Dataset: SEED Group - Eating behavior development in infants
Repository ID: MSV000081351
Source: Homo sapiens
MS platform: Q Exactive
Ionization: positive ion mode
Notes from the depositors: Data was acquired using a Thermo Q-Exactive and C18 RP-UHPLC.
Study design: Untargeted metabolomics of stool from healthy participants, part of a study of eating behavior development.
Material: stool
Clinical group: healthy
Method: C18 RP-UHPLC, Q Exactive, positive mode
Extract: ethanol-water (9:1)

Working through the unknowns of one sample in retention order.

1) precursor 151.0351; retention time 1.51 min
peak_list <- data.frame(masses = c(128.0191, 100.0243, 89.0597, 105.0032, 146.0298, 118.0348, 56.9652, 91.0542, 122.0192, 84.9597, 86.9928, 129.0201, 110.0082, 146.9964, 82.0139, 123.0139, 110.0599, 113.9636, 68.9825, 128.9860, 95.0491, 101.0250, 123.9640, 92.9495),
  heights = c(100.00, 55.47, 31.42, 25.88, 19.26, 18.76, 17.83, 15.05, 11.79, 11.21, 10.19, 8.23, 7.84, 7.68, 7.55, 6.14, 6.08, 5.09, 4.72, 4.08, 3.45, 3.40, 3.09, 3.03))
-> Reads as magnesium adduct ion (MgC5H7N2O2+). A better scan would help confirm this.

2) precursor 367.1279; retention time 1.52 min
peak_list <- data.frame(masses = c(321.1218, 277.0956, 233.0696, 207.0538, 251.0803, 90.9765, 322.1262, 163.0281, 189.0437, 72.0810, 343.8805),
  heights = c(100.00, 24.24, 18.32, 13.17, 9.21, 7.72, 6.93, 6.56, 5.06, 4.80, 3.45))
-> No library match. Tentative formulas, best first: C12H23N4O7S+ 0.25. Precursor loses CH2O2 to 321.1218.

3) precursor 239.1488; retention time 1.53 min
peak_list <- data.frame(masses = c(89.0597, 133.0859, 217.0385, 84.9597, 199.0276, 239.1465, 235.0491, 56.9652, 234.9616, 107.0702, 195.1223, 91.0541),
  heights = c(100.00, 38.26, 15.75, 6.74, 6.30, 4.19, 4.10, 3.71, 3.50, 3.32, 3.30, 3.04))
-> Likely pentaethylene glycol, OCCOCCOCCOCCOCCO (C10H22O6, [M+H]+).
Structure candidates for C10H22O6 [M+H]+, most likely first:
- pentaethylene glycol, OCCOCCOCCOCCOCCO: 0.84
- something else: 0.16
Annotated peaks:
- 89.0597 C4H9O2+ from *CCOCCO
- 239.1465 C10H23O6+ precursor

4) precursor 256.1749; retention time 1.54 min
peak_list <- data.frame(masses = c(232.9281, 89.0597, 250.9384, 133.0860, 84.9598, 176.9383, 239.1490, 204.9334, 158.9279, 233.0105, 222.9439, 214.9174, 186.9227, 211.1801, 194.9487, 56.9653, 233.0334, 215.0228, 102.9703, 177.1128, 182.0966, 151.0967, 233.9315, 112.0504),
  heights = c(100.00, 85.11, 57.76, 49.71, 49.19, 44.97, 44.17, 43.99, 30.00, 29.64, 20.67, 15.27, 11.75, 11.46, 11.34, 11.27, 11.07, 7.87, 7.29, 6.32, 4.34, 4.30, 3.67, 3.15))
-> Ion formula C10H26NO6+; adduct and structure open. Some main peaks are unassigned, so the spectrum may be mixed.

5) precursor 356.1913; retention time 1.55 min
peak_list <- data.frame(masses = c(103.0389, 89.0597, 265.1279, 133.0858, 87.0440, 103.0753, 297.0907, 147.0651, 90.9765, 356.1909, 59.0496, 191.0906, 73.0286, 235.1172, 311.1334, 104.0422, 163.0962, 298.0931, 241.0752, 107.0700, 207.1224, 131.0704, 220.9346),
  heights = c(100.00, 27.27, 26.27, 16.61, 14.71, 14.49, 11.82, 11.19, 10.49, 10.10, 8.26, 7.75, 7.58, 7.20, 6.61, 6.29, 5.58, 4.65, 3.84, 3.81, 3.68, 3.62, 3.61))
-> Best ion formula, uncertain: C14H30NO9+.
Structure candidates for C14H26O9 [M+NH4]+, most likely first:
- CCOC(=O)COCCOCCOCCOCCOCC(=O)O: 0.11
- something else: 0.89
Annotated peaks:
- 59.0496 C3H7O+
- 73.0286 C3H5O2+
- 87.0440 C4H7O2+
- 89.0597 C4H9O2+
- 103.0389 C4H7O3+
- 103.0753 C5H11O2+
- 147.0651 C6H11O4+
- 163.0962 C7H15O4+
- 191.0906 C8H15O5+
- 235.1172 C10H19O6+
- 265.1279 C11H21O7+ (loss of C3H9NO2)
- 311.1334 C12H23O9+ (loss of C2H7N)
- 356.1909 C14H30NO9+ precursor

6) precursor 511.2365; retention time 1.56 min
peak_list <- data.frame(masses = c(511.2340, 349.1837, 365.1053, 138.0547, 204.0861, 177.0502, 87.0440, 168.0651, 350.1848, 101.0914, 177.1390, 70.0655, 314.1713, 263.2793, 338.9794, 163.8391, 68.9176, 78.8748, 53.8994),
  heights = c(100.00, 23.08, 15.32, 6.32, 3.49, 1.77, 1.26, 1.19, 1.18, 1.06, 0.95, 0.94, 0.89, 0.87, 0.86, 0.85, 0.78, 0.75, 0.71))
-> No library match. No confident formula. Precursor loses C6H10O5 to 349.1837. Small ions: 138.0547 C7H8NO2+, 87.0440 C4H7O2+.

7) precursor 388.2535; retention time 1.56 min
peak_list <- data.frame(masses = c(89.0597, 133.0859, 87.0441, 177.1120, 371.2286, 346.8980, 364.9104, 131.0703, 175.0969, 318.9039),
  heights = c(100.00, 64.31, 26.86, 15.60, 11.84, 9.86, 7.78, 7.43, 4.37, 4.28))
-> Likely Octaethylene glycol, OCCOCCOCCOCCOCCOCCOCCOCCO (C16H34O9, [M+NH4]+). Likely class: Organooxygen compounds.
Structure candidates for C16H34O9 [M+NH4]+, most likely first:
- Octaethylene glycol, OCCOCCOCCOCCOCCOCCOCCOCCO: 0.88
- something else: 0.12
Annotated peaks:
- 87.0441 C4H7O2+
- 89.0597 C4H9O2+ from *CCOCCO
- 131.0703 C6H11O3+
- 175.0969 C8H15O4+
- 177.1120 C8H17O4+ from *CCOCCOCCOCCO
- 371.2286 C16H35O9+ (loss of NH3)

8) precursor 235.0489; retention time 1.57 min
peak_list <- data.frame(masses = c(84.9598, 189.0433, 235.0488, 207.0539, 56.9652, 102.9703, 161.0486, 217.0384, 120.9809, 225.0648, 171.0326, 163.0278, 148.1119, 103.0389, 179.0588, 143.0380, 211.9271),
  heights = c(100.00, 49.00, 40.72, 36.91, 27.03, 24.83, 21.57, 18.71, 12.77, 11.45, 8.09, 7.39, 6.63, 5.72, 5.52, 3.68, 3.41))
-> Reads as calcium adduct ion (CaC7H15O6+).

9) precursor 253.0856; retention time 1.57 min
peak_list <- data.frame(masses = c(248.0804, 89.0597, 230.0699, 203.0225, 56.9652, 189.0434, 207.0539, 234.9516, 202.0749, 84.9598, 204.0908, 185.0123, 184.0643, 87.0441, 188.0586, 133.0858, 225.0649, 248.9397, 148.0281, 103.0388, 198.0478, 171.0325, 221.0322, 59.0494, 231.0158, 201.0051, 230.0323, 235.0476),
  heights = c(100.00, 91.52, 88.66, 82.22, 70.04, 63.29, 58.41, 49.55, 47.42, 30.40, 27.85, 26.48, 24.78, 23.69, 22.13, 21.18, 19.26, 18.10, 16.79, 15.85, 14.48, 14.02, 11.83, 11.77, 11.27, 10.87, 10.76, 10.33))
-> Reads as calcium adduct ion (CaC10H17N2O3+).

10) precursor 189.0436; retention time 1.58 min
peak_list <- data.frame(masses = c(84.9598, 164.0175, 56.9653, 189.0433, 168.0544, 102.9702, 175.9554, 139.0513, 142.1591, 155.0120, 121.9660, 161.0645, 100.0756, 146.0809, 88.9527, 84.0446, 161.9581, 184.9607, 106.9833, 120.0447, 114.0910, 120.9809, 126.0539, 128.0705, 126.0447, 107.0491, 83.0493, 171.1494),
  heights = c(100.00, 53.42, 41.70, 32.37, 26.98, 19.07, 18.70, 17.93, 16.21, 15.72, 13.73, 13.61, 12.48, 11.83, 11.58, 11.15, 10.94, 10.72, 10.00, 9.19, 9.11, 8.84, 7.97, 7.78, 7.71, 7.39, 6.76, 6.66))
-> Reads as calcium adduct ion (CaC6H13O4+).

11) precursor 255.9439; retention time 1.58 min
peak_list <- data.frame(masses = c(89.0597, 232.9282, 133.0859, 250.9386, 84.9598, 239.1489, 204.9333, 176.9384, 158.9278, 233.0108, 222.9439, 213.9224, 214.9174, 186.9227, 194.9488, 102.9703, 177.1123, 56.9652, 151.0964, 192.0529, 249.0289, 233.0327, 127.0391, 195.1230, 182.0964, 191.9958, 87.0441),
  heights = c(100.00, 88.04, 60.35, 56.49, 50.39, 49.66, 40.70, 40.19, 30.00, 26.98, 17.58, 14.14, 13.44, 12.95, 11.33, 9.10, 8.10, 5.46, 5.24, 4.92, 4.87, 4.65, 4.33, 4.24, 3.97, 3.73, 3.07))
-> Reads as inorganic or metal-containing ion.

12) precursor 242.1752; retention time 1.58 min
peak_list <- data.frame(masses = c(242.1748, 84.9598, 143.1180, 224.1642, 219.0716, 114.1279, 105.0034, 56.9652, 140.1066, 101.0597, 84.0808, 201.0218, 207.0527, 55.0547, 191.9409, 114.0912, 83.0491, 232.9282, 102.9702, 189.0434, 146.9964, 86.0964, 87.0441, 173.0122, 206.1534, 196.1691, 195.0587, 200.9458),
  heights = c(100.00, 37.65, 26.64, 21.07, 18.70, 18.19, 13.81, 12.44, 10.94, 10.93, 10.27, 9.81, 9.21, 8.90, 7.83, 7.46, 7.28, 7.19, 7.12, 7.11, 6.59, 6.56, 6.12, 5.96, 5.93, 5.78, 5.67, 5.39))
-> Best ion formula, uncertain: C13H24NO3+. A better scan would help confirm this.

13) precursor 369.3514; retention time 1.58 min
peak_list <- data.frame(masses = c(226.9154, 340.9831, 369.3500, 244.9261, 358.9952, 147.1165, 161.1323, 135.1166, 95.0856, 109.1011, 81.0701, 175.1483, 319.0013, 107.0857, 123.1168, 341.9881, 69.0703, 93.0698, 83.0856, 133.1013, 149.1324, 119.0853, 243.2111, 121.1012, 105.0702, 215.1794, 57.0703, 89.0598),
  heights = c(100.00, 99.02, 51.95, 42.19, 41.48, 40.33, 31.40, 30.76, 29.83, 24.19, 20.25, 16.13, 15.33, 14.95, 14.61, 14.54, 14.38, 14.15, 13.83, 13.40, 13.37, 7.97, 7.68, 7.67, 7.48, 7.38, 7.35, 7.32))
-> C27H45+; most likely C27H48O2 as [M+H-2H2O]+. No structure assigned.

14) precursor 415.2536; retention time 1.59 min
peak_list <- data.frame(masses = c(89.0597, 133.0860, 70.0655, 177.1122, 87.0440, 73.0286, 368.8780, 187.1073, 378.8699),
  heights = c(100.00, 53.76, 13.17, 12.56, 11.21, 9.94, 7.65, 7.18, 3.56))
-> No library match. No confident formula. Small ions: 89.0597 C4H9O2+, 87.0440 C4H7O2+, 73.0286 C3H5O2+, 70.0655 C4H8N+. Often a marker: 89.0597 (polyethylene glycol unit); isomers are possible.

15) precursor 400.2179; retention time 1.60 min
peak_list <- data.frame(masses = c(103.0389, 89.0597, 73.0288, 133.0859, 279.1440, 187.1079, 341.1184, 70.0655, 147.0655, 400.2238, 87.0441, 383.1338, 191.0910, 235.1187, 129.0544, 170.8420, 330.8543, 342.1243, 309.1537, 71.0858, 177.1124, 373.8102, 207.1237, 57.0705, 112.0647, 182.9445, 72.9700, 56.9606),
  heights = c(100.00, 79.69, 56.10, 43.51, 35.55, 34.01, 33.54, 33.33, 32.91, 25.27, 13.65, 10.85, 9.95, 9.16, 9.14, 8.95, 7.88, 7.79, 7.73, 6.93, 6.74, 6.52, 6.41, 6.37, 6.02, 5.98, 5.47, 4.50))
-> Best ion formula, uncertain: C16H34NO10+.
Annotated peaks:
- 57.0705 C4H9+
- 71.0858 C5H11+
- 73.0288 C3H5O2+
- 87.0441 C4H7O2+
- 89.0597 C4H9O2+
- 103.0389 C4H7O3+
- 129.0544 C6H9O3+
- 147.0655 C6H11O4+
- 177.1124 C8H17O4+
- 191.0910 C8H15O5+
- 279.1440 C12H23O7+
- 309.1537 C13H25O8+ (loss of C3H9NO2)

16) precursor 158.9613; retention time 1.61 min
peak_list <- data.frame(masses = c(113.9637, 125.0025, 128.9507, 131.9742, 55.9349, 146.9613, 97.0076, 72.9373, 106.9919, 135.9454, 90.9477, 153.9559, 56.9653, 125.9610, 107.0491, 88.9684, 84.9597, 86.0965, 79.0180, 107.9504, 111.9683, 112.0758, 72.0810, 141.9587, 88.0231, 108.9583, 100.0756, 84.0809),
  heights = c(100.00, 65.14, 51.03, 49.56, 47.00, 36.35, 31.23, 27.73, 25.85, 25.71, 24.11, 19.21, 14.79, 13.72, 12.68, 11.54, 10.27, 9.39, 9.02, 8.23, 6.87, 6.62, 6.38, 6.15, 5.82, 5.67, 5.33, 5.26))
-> Reads as inorganic or metal-containing ion.

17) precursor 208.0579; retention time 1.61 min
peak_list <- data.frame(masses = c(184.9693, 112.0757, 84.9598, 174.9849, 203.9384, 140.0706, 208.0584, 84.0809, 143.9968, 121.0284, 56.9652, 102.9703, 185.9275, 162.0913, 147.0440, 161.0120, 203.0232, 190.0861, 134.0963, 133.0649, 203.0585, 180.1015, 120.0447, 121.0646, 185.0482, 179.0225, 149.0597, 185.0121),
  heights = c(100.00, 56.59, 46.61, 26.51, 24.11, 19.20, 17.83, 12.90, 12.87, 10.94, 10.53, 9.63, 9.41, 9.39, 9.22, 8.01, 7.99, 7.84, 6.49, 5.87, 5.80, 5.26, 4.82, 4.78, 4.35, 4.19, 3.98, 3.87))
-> Ion formula C8H11NNaO4+; adduct and structure open. Another ion of the same compound would help confirm this. Some main peaks are unassigned, so the spectrum may be mixed.

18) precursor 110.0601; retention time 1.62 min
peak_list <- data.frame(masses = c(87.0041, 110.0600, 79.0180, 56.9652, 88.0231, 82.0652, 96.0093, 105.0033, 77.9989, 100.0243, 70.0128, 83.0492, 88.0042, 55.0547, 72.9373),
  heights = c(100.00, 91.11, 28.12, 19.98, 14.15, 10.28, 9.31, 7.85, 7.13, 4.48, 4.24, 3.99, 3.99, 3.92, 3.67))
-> Ion formula C6H8NO+; adduct and structure open. May be an in-source fragment. Some main peaks are unassigned, so the spectrum may be mixed.

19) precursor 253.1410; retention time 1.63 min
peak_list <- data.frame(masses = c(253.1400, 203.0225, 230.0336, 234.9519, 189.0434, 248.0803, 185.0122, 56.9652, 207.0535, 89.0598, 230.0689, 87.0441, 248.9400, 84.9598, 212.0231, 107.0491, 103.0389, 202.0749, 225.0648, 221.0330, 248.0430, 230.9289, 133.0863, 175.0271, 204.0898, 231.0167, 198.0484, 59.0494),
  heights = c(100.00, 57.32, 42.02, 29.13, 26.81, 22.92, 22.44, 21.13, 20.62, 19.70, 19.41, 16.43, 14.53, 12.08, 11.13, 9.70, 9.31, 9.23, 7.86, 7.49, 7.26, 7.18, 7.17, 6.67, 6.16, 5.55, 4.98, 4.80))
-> Best ion formula, uncertain: C12H22NaO4+. The call may need more than this one scan. Some main peaks are unassigned, so the spectrum may be mixed.
